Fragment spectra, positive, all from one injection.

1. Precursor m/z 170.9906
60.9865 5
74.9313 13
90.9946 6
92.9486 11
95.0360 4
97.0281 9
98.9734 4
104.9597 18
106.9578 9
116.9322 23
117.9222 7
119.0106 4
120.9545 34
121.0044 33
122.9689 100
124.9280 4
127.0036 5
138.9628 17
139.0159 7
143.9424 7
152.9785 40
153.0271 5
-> Likely inorganic or metal-containing ion. Confidence 0.80. Eluted at 276 s.

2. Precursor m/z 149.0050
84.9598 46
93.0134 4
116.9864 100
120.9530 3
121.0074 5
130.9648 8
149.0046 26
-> Likely inorganic or metal-containing ion. Confidence 0.80. Eluted at 277 s.

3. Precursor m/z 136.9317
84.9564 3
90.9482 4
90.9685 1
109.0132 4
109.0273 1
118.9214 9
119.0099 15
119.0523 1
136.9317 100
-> Likely inorganic or metal-containing ion. Confidence 0.80. Eluted at 279 s.

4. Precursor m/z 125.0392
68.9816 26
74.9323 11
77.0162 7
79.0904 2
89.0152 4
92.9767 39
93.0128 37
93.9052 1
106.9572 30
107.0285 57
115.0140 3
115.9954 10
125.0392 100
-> Reads as aluminium adduct ion (AlC2H10O4+). Confidence 0.79. Eluted at 280 s.

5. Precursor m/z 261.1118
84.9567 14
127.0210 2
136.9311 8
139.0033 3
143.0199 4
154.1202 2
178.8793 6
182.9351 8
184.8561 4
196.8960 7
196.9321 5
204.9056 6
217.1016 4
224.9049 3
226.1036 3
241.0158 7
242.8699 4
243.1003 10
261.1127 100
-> Tentative composition C15H17O4+. This scan alone may not settle the call. Eluted at 282 s.

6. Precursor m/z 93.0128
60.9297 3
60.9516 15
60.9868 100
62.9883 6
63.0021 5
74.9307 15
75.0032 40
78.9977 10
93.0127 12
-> Neutral losses: H2O to 75.0032, CH4O to 60.9868. No formula scored well. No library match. Eluted at 284 s.

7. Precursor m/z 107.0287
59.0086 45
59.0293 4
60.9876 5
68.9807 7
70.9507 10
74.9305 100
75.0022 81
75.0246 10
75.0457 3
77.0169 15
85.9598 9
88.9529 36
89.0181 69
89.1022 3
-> Neutral losses: H2O to 89.0181, CH2O to 77.0169, CH4O to 75.0022. No formula scored well. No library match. Eluted at 287 s.

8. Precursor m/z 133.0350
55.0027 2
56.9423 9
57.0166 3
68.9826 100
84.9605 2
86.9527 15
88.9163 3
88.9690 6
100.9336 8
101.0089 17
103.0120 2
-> Reads as magnesium adduct ion (MgC3H9O4+). Confidence 0.74. Eluted at 292 s.

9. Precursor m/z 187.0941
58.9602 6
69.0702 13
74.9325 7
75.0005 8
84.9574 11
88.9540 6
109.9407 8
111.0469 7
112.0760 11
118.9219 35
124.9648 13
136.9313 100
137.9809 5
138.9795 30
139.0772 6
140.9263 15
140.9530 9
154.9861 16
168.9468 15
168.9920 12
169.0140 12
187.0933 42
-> No formula scored well. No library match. Eluted at 292 s.

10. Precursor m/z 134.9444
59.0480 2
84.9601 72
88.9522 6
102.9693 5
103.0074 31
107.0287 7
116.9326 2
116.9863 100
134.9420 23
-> Likely inorganic or metal-containing ion. Confidence 0.80. Eluted at 300 s.

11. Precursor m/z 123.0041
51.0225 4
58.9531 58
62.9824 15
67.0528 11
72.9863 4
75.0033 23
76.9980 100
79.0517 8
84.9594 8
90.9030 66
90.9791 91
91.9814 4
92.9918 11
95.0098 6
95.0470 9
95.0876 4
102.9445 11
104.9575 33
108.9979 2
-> Neutral losses: CH2O2 to 76.9980, C2H4O2 to 62.9824. No formula scored well. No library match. Eluted at 303 s.

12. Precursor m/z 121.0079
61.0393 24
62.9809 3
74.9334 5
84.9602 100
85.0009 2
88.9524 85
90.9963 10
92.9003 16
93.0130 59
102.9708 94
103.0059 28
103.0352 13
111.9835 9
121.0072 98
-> Likely inorganic or metal-containing ion. Confidence 0.80. Eluted at 303 s.

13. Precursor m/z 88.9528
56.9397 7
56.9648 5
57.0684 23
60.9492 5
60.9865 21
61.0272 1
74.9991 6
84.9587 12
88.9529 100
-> Likely inorganic or metal-containing ion. This scan alone may not settle the call. Confidence 0.78. Eluted at 305 s.

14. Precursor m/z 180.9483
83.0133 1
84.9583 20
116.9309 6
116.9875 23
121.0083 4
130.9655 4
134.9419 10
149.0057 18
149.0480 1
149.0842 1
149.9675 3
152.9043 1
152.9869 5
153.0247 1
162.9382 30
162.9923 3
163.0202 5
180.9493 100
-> Likely inorganic or metal-containing ion. Confidence 0.80. Eluted at 306 s.

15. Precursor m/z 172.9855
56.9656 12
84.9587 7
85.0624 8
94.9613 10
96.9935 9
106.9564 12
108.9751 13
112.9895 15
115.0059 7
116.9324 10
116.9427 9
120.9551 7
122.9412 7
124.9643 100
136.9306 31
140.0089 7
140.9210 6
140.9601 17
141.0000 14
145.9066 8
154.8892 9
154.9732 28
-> Likely inorganic or metal-containing ion. Confidence 0.65. Eluted at 306 s.

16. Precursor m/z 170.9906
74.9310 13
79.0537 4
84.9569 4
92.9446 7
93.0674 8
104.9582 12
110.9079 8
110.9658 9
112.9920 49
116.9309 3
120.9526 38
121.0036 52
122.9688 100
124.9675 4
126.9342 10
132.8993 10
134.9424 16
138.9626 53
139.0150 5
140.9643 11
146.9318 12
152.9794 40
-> Likely inorganic or metal-containing ion. Confidence 0.80. Eluted at 307 s.

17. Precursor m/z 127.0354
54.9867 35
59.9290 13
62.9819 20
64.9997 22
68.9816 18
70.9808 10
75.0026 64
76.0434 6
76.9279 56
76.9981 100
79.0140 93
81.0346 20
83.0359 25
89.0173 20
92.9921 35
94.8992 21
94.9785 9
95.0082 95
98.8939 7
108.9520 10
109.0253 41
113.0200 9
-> Reads as magnesium adduct ion (MgC3H7N2O2+). Confidence 0.71. Eluted at 312 s.

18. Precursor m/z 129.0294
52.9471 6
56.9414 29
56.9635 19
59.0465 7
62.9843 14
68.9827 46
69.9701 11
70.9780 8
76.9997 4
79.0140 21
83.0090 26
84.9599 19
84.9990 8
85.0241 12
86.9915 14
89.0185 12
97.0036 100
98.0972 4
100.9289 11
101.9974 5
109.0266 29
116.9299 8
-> Likely inorganic or metal-containing ion. This scan alone may not settle the call. Confidence 0.71. Eluted at 312 s.

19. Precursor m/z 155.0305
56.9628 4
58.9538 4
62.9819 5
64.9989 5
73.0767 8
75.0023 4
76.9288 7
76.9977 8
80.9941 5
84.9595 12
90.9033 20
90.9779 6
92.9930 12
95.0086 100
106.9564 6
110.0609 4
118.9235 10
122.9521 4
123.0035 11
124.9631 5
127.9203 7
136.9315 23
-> Likely inorganic or metal-containing ion. This scan alone may not settle the call. Confidence 0.78. Eluted at 316 s.

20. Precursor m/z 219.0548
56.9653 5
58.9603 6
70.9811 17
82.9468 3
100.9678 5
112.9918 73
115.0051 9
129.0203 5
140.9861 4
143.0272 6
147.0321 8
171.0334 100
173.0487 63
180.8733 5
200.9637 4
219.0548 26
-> Reads as calcium adduct ion (CaC7H15O5+). Confidence 0.93. Eluted at 316 s.

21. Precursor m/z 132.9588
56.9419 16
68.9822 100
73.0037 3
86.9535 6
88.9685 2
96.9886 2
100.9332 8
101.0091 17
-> Likely inorganic or metal-containing ion. Confidence 0.80. Eluted at 317 s.

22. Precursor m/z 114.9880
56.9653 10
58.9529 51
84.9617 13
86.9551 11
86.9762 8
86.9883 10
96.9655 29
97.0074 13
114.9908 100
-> Likely inorganic or metal-containing ion. Confidence 0.80. Eluted at 318 s.

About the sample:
Sample origin: Mus musculus
Acquired on: 6545 Q-TOF LC/MS
Material: bronchoalveolar lavage fluid
Treatment: sham
Health: ARDS (acute respiratory distress syndrome)
Latitude and longitude as deposited: 40.00 N, 83.02 W
Extract: chloroform-methanol-water (1:3:1)
Project: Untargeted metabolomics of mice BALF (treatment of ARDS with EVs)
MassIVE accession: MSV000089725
